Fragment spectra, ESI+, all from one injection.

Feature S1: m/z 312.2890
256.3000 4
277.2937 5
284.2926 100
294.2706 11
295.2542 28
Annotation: Composition C19H38NO2+; not identified further. This scan alone may not settle the call. RT = 17.4 min

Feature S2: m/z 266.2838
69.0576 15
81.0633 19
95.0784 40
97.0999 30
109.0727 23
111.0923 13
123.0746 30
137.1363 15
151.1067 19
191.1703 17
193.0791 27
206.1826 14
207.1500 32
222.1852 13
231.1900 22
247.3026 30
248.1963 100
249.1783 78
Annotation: Ion formula probably C18H36N+. This scan alone may not settle the call. Some main peaks are unassigned, so the spectrum may be mixed. RT = 17.7 min

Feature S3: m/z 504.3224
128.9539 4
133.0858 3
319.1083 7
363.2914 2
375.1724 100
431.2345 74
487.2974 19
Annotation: Ion formula probably C29H47NO4P+. RT = 17.5 min.
Peak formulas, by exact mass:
  m/z 319.1083 C17H20O4P+
  m/z 375.1724 C21H28O4P+
  m/z 431.2345 C25H36O4P+ loss of C4H11N
  m/z 487.2974 C29H44O4P+ loss of NH3
Possible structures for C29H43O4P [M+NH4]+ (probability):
  CC(C)(C)c1cc2c(c(C(C)(C)C)c1)OP(=O)(O)Oc1c(cc(C(C)(C)C)cc1C(C)(C)C)C2, p=0.47
  something else, p=0.53

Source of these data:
Source: Homo sapiens
Instrument: LTQ Orbitrap Velos
Sample metadata: treatment: MERS-CoV expressing RFP infection; method: lipidomics, positive mode; material: Calu-3 2B4 cells; time: 12 hours
Dataset: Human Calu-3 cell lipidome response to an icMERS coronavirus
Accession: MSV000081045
